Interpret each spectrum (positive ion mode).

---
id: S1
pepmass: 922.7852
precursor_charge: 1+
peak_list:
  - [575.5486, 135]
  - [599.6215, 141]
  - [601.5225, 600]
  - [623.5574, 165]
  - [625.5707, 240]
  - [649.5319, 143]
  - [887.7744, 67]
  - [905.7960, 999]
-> Ion formula C59H104NO6+; adduct and structure open. tR 27.1 min.

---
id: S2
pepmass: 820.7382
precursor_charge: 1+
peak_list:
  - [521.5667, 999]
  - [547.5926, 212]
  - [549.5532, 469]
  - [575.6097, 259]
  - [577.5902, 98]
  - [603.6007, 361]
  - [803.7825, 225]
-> Ion formula probably C51H98NO6+. tR 27.2 min.

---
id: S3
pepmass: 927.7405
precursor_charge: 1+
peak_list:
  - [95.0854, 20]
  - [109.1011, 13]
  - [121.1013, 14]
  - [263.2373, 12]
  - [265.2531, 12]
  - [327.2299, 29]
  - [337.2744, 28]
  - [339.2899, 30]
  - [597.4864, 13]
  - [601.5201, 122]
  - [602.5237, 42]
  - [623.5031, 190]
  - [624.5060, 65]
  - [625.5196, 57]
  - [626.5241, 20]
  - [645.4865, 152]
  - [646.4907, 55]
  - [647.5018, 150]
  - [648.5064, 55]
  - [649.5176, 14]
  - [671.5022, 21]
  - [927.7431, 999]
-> Ion formula probably C59H100NaO6+. tR 27.2 min.
Peak assignments: 95.0854 = C7H11+; 109.1011 = C8H13+; 121.1013 = C9H13+; 263.2373 = C18H31O+; 265.2531 = C18H33O+; 327.2299 = C20H32NaO2+; 337.2744 = C21H37O3+; 339.2899 = C21H39O3+; 601.5201 = C39H69O4+; 671.5022 = C43H68NaO4+; 927.7431 = C59H100NaO6+ (precursor)

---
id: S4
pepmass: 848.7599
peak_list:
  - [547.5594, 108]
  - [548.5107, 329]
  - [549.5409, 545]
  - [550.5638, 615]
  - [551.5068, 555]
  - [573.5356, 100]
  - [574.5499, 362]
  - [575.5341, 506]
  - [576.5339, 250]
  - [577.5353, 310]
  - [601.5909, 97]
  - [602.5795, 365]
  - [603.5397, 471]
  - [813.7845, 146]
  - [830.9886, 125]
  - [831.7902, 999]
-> Ion formula probably C53H100NO6+. The selected precursor is its M+2 isotope peak. tR 27.2 min.

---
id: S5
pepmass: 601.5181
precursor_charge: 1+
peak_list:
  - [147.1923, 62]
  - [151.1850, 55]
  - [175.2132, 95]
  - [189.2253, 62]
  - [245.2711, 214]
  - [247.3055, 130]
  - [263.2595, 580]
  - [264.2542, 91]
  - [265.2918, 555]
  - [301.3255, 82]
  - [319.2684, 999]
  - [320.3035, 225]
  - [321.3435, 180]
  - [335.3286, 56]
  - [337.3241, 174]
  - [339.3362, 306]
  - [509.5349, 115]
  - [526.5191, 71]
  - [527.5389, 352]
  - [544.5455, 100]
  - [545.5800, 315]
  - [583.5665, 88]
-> Ion formula probably C39H69O4+. A better scan would help confirm this. tR 27.3 min.

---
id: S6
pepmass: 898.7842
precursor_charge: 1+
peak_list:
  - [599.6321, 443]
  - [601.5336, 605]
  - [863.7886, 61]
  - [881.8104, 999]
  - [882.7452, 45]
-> Ion formula probably C57H104NO6+. tR 27.3 min.

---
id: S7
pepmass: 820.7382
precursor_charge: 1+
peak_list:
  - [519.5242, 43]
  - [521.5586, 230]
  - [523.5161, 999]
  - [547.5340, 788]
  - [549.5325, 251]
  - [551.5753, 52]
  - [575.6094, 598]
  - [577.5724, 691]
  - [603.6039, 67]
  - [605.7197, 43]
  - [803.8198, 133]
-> Ion formula probably C51H98NO6+. A better scan would help confirm this. tR 27.3 min.

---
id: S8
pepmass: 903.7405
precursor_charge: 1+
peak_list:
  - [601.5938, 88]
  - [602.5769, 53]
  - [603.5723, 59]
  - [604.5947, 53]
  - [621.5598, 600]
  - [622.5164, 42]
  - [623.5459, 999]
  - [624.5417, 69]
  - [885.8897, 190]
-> Ion formula probably C57H100NaO6+. This ion alone may not settle the call. tR 27.3 min.

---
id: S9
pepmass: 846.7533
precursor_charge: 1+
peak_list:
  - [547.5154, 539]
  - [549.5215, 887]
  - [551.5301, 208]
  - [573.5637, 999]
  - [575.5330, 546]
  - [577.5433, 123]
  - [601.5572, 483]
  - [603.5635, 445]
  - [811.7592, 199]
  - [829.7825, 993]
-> Ion formula probably C53H100NO6+. tR 27.3 min.

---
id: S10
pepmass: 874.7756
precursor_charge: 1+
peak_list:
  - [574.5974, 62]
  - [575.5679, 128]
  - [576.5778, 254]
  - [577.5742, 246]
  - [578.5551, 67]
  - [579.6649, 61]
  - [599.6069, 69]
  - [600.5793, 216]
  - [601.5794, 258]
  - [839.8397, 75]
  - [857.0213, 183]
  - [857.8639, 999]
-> Ion formula probably C55H102NO6+. The selected precursor is its M+2 isotope peak. tR 27.4 min.

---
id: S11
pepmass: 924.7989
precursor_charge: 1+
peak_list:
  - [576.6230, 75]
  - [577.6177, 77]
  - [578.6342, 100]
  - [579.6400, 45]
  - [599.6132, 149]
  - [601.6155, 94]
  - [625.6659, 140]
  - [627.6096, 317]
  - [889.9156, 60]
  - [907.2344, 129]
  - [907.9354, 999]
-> Ion formula probably C59H106NO6+. Some main peaks are unassigned, so the spectrum may be mixed. tR 27.4 min.

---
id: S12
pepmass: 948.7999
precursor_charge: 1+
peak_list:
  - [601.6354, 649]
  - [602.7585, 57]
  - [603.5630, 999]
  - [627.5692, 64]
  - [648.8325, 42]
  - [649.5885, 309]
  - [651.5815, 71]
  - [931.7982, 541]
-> Ion formula probably C61H106NO6+. tR 27.4 min.

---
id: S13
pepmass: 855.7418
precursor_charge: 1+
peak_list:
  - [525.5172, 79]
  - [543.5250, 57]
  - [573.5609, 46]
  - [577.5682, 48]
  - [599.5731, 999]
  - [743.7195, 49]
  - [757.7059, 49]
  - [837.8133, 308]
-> Ion formula probably C55H99O6+. This ion alone may not settle the call. tR 27.4 min.

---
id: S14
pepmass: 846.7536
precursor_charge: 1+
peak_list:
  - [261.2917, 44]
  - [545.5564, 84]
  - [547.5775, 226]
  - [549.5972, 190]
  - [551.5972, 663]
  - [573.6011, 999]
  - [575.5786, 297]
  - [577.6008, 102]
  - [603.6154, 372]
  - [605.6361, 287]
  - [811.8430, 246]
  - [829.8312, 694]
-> Ion formula probably C53H100NO6+. tR 27.5 min.

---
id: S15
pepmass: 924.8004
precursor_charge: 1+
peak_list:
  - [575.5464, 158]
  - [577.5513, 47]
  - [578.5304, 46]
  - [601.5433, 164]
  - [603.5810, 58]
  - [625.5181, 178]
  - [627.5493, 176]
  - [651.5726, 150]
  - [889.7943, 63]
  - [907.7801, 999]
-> Ion formula C59H106NO6+; adduct and structure open. A better scan would help confirm this. tR 27.5 min.

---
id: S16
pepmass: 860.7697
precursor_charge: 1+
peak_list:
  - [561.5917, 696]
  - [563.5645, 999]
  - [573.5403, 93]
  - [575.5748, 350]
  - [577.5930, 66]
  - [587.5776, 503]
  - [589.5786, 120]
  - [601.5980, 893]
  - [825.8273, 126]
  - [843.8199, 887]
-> Ion formula C54H102NO6+; adduct and structure open. A better scan would help confirm this. tR 27.5 min.

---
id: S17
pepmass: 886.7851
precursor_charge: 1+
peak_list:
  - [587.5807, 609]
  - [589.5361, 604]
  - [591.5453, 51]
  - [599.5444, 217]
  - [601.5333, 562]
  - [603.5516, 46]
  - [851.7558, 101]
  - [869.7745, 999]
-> Ion formula probably C56H104NO6+. tR 27.5 min.

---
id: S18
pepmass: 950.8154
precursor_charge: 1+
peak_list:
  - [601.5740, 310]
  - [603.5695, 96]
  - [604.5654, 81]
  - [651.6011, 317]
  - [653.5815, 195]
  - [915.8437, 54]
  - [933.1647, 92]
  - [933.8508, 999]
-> Ion formula probably C61H108NO6+. Some main peaks are unassigned, so the spectrum may be mixed. tR 27.5 min.

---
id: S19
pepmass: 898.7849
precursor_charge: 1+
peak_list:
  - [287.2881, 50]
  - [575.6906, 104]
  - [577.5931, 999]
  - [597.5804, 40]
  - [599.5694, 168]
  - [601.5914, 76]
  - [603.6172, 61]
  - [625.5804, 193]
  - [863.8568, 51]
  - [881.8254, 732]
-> Ion formula C57H104NO6+; adduct and structure open. A better scan would help confirm this. Confidence 0.96. tR 27.6 min.
Peak assignments: 577.5931 = C39H77O2+; 597.5804 = C38H77O4+; 601.5914 = C41H77O2+; 625.5804 = C42H75NO2+•

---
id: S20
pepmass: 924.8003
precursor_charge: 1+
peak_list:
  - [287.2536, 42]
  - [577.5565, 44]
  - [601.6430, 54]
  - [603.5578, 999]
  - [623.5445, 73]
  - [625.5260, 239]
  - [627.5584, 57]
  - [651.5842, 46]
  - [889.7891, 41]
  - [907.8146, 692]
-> Ion formula probably C59H106NO6+. Confidence 0.61. tR 27.7 min.
Peak assignments: 577.5565 = C38H73O3+; 603.5578 = C36H75O6+

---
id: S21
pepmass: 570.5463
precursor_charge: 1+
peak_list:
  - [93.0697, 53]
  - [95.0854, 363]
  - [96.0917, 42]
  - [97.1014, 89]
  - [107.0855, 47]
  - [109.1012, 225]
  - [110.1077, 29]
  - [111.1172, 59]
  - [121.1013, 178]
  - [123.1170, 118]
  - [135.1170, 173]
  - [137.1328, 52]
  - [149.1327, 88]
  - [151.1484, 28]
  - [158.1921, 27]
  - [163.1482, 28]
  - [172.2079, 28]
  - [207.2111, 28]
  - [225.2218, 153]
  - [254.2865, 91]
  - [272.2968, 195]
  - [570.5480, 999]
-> Low-mass fragments fit 163.1482 C12H19+, 151.1484 C11H19+, 149.1327 C11H17+, 137.1328 C10H17+, 135.1170 C10H15+, 123.1170 C9H15+, 121.1013 C9H13+, 111.1172 C8H15+, 109.1012 C8H13+, 107.0855 C8H11+, 97.1014 C7H13+, 95.0854 C7H11+, 93.0697 C7H9+. No formula scored well. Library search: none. tR 27.7 min.

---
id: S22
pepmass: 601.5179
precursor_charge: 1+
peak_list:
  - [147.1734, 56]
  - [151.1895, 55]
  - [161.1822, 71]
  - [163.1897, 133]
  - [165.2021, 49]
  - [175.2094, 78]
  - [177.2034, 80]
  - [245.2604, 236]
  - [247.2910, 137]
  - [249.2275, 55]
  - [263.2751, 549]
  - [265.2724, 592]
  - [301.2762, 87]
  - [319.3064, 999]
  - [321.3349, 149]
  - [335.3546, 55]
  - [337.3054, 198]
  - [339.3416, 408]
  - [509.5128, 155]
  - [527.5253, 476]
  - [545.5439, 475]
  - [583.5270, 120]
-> Ion formula probably C39H69O4+. A better scan would help confirm this. tR 27.7 min.

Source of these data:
Source: Homo sapiens
Instrument: LTQ Velos ETD
Material: blood plasma
Clinical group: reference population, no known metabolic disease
Method: LC-MS/MS lipidomics positive mode
Dataset: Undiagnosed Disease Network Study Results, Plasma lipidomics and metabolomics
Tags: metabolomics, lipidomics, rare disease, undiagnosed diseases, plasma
